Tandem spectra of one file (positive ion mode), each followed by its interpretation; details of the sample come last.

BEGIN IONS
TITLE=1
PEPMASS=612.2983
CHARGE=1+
70.065 100 C4H8N+
84.081 7 C5H10N+
86.046 5
86.060 9 C4H8NO+
110.071 11 C5H8N3+
127.087 13 C6H11N2O+
155.081 8 C7H11N2O2+
171.078 6
187.109 6
411.840 6
454.229 13 C20H32N5O7+
END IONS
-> Ion C26H42N7O10+, likely [M+H]+ of C26H41N7O10; structure open. Estimated probability 0.78. It comes off at 614 s. Energy setting: 50.

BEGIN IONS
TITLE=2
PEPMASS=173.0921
42.294 10
43.365 11
70.065 100 C4H8N+
71.618 11
84.080 20 C5H10N+ (C2H3NO3 lost)
89.202 12
116.071 25 C5H10NO2+ (C2H3NO lost)
137.808 11
END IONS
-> [M+H]+ of C7H12N2O3: Glycyl-L-proline, NCC(=O)N1CCCC1C(=O)O, or an isomer much like it. Class: Carboxylic acids and derivatives. Estimated probability 0.95. It comes off at 616 s. Energy setting: 50.
Chance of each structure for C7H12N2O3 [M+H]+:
- Glycyl-L-proline, NCC(=O)N1CCCC1C(=O)O 95%
- something else 5%

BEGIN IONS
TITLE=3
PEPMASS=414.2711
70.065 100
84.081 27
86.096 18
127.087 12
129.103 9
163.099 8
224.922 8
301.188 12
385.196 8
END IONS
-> Low-mass fragments fit 129.103 C6H13N2O+, 127.087 C6H11N2O+, 86.096 C5H12N+, 84.081 C5H10N+, 70.065 C4H8N+. Formula candidates: C19H36N5O5+ 0.33. It comes off at 618 s. Energy setting: 50.

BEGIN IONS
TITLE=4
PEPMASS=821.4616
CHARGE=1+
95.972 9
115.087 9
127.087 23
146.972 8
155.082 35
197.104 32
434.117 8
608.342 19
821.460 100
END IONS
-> Low-mass fragments fit 155.082 C7H11N2O2+, 127.087 C6H11N2O+, 115.087 C5H11N2O+. It comes off at 628 s. Energy setting: 50.

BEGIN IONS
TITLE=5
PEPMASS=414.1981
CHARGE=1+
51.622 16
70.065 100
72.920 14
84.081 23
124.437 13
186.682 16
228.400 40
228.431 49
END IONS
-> Ion formula C17H28N5O7+; adduct and structure open. This scan alone may not settle the call. Much of the strong signal is not assigned to this ion. It comes off at 642 s. Energy setting: 50.

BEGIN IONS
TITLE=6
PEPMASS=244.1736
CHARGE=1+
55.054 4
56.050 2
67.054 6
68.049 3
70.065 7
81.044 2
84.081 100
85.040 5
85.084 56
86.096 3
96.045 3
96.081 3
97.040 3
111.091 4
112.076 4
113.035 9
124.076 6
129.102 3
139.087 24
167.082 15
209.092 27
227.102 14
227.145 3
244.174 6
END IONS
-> Ion formula C12H23N2O3+; adduct and structure open. The selected precursor is its M+1 isotope peak. Estimated probability 0.97. The spectrum may be mixed. It comes off at 659 s. Energy setting: 50.

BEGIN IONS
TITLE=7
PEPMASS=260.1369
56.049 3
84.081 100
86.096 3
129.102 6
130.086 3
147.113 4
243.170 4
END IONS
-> Low-mass fragments fit 129.102 C6H13N2O+, 84.081 C5H10N+. The spectrum may be mixed. It comes off at 662 s. Energy setting: 50.

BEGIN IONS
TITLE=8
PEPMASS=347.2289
60.044 29 C2H6NO+
70.065 35 C4H8N+
84.081 100 C5H10N+
86.097 77 C5H12N+
87.055 18 C3H7N2O+
115.982 14
129.102 32 C6H13N2O+
130.087 36 C6H12NO2+
147.113 54 C6H15N2O2+
173.129 70 C8H17N2O2+
201.065 15
END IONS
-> Ion C15H31N4O5+, likely [M+H]+ of C15H30N4O5; structure open. Class: Polypeptides. Estimated probability 0.97. It comes off at 679 s. Energy setting: 50.
Chance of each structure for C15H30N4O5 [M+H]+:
- serylisoleucyllysine, CCC(C)C(NC(=O)C(N)CO)C(=O)NC(CCCCN)C(=O)O 23%
- something else 77%

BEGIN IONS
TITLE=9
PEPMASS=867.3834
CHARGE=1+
127.087 40 C6H11N2O+
141.102 9 C7H13N2O+
143.081 41 C6H11N2O2+
155.082 21 C7H11N2O2+
171.076 49 C7H11N2O3+
183.078 11 C11H9N3+•
211.109 8
244.129 25 C10H18N3O4+
301.154 9 C17H21N2O3+
414.199 20 C18H24N9O3+
438.202 15
511.249 100
681.325 27 C34H45N6O9+
END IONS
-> Tentative composition C36H55N10O15+. Estimated probability 0.54. It comes off at 704 s. Energy setting: 50.

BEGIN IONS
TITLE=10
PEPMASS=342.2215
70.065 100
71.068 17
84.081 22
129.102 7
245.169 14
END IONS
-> Tentatively prolylprolyllysine, NCCCCC(NC(=O)C1CCCN1C(=O)C1CCCN1)C(=O)O or a related isomer (C16H28N4O4, [M+H]+). The selected precursor is its M+1 isotope peak. Estimated probability 0.67. It comes off at 728 s. Energy setting: 50.

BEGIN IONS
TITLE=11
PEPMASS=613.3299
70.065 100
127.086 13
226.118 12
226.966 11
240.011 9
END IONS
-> Low-mass fragments fit 127.086 C6H11N2O+, 70.065 C4H8N+. It comes off at 738 s. Energy setting: 50.

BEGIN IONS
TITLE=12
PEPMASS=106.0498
42.034 10 C2H4N+ (CH2O2 + H2O lost)
56.044 11
60.044 100 C2H6NO+ (CH2O2 lost)
73.896 9
END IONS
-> Ion C3H8NO3+, likely [M+H]+ of C3H7NO3; structure open. Class: Carboxylic acids and derivatives. Estimated probability 0.90. It comes off at 741 s. Energy setting: 50.
Chance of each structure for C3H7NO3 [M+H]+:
- SERINE, NC(CO)C(=O)O 43%
- something else 57%

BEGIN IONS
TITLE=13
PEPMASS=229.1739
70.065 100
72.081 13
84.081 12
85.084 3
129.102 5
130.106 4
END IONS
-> Ion C11H22N3O2+, likely [M+H]+ of C11H21N3O2; structure open. The selected precursor is its M+1 isotope peak. Estimated probability 0.78. The spectrum may be mixed. It comes off at 754 s. Energy setting: 50.

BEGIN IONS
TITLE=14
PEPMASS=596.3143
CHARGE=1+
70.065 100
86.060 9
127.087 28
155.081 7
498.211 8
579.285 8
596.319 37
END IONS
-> Low-mass fragments fit 155.081 C7H11N2O2+, 127.087 C6H11N2O+, 86.060 C4H8NO+, 70.065 C4H8N+. Formula candidates: C33H46N3O5S+ 0.50; C24H46N5O12+ 0.08. It comes off at 762 s. Energy setting: 50.

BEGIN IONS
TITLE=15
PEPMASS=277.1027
65.599 10
84.044 100 C4H6NO+
84.081 26 C5H10N+
94.652 11
104.451 11
116.508 12
117.590 11
125.711 12
130.050 16 C5H8NO3+
133.351 14
197.602 12
228.402 23
228.432 25
END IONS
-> Tentatively .gamma.-Glutamyl-L-glutamic Acid, NC(CCC(=O)NC(CCC(=O)O)C(=O)O)C(=O)O or a related isomer (C10H16N2O7, [M+H]+). Class: Carboxylic acids and derivatives. Estimated probability 0.65. It comes off at 765 s. Energy setting: 50.
Chance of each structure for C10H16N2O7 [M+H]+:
- .gamma.-Glutamyl-L-glutamic Acid, NC(CCC(=O)NC(CCC(=O)O)C(=O)O)C(=O)O 16%
- Glu-glu, NC(CCC(=O)O)C(=O)NC(CCC(=O)O)C(=O)O 5%
- something else 79%

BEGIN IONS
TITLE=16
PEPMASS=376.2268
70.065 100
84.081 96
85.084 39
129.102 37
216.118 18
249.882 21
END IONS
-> Tentatively Lys-Leu-Asp, CC(C)CC(NC(=O)C(N)CCCCN)C(=O)NC(CC(=O)O)C(=O)O or a related isomer (C16H30N4O6, [M+H]+). The selected precursor is its M+1 isotope peak. Estimated probability 0.52. It comes off at 771 s. Energy setting: 50.

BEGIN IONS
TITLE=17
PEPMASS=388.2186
70.065 100 C4H8N+
84.081 32 C5H10N+
86.060 18 C4H8NO+
100.076 11 C5H10NO+
127.087 12 C6H11N2O+
128.071 12 C6H10NO2+
129.102 16 C6H13N2O+
147.112 8 C6H15N2O2+
155.080 9
171.077 14 C7H11N2O3+
242.152 11
END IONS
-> Ion C16H30N5O6+, likely [M+H]+ of C16H29N5O6; structure open. Estimated probability 0.87. It comes off at 802 s. Energy setting: 50.

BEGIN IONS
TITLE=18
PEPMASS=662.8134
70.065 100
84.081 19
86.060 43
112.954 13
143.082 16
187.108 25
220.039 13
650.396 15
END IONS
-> Low-mass fragments fit 143.082 C6H11N2O2+, 86.060 C4H8NO+, 84.081 C5H10N+, 70.065 C4H8N+. It comes off at 804 s. Energy setting: 50.

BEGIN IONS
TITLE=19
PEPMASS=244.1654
54.495 5
70.065 100 C4H8N+
70.854 4
71.298 5
84.081 29 C5H10N+
110.071 8 C5H8N3+
228.427 26
END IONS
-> Ion formula C11H22N3O3+; adduct and structure open. Class: Carboxylic acids and derivatives. May be an in-source fragment. Estimated probability 0.99. It comes off at 848 s. Energy setting: 50.

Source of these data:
Organism or sample type: Escherichia coli
Mass spectrometer: Thermo Orbitrap Exploris 240
Run details: treatment: untreated growth control; strain: clinical isolate; time: 2 h; material: culture supernatant; timepoint: 2h; sample source: E coli bacteria medium supernatant
Title: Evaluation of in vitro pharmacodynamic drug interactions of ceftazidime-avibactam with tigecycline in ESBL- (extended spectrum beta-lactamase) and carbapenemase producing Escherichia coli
